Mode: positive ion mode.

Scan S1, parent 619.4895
[303.2293, 1%],
[337.2355, 3%] (C18H34NaO4+),
[338.2393, 1%],
[339.2508, 53%] (C18H36NaO4+),
[340.2540, 2%],
[619.4899, 100%] (C36H68NaO6+ precursor)
Call: Best ion formula, uncertain: C36H68NaO6+. Eluted at 512 s.

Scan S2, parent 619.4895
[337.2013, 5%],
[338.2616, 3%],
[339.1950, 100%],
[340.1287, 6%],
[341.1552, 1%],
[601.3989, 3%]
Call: Best ion formula, uncertain: C36H68NaO6+. This scan alone may not settle the call. Eluted at 512 s.

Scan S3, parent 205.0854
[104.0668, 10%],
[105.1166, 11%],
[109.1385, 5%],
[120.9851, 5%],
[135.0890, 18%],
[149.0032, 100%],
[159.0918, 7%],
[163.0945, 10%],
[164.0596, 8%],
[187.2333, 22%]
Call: Best ion formula, uncertain: C12H13O3+. This scan alone may not settle the call. Some main peaks are unassigned, so the spectrum may be mixed. Eluted at 506 s.

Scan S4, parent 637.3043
[147.1169, 2%],
[184.0733, 4%],
[239.0467, 2%],
[295.1094, 1%],
[337.0238, 10%] (C11H15O8P2+),
[393.0865, 23%] (C15H23O8P2+),
[469.1167, 5%] (C21H27O8P2+),
[525.1802, 40%] (C25H35O8P2+),
[581.2430, 100%] (C29H43O8P2+),
[637.3059, 33%] (C33H51O8P2+ precursor)
Call: Tentatively CC(C)(C)c1ccc(OP2(=O)OCC3(CO2)COP(=O)(Oc2ccc(C(C)(C)C)cc2C(C)(C)C)OC3)c(C(C)(C)C)c1 (C33H50O8P2, [M+H]+). This scan alone may not settle the call. Eluted at 510 s.
Structure candidates for C33H50O8P2 [M+H]+, most likely first: CC(C)(C)c1ccc(OP2(=O)OCC3(CO2)COP(=O)(Oc2ccc(C(C)(C)C)cc2C(C)(C)C)OC3)c(C(C)(C)C)c1: 0.60; none of these: 0.40

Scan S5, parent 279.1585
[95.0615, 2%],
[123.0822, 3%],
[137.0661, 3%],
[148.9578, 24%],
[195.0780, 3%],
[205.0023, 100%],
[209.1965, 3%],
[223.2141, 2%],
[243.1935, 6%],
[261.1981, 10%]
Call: Composition C16H23O4+; not identified further. This scan alone may not settle the call. Some main peaks are unassigned, so the spectrum may be mixed. Eluted at 514 s.

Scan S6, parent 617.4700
[335.2193, 1%],
[337.2351, 8%] (C18H34NaO4+),
[339.2507, 13%] (C18H36NaO4+),
[617.4752, 100%] (C36H66NaO6+ precursor)
Call: Best ion formula, uncertain: C36H66NaO6+. Eluted at 515 s.

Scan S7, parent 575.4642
[387.3557, 7%],
[389.3445, 10%],
[403.3290, 10%],
[441.3159, 2%],
[459.3541, 3%],
[461.3581, 6%],
[521.4121, 8%],
[539.4571, 16%],
[556.5962, 3%],
[557.4542, 100%] (C36H61O4+)
Call: Composition C36H63O5+; not identified further. This scan alone may not settle the call. Eluted at 508 s.

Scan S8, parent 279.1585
[95.0853, 15%] (C7H11+),
[109.1008, 11%] (C8H13+),
[123.1166, 9%] (C9H15+),
[137.1321, 9%] (C10H17+),
[149.0231, 100%] (C8H5O3+),
[151.1480, 5%] (C11H19+),
[173.1321, 5%] (C13H17+),
[191.1428, 3%],
[261.2214, 7%],
[279.1595, 4%] (C16H23O4+ precursor)
Call: Likely formula C16H22O4 ([M+H]+, ion C16H23O4+). Eluted at 513 s.
Structure candidates for C16H22O4 [M+H]+, most likely first: Dibutyl phthalate, CCCCOC(=O)c1ccccc1C(=O)OCCCC: 0.30; Diisobutyl phthalate, CC(C)COC(=O)c1ccccc1C(=O)OCC(C)C: 0.07; MEHP, CCCCC(CC)COC(=O)c1ccccc1C(=O)O: 0.05; none of these: 0.58

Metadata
Organism or sample type: Homo sapiens
Acquired on: LTQ Velos ETD
Clinical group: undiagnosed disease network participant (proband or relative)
Material: blood plasma
Method: LC-MS/MS lipidomics, positive mode
Project: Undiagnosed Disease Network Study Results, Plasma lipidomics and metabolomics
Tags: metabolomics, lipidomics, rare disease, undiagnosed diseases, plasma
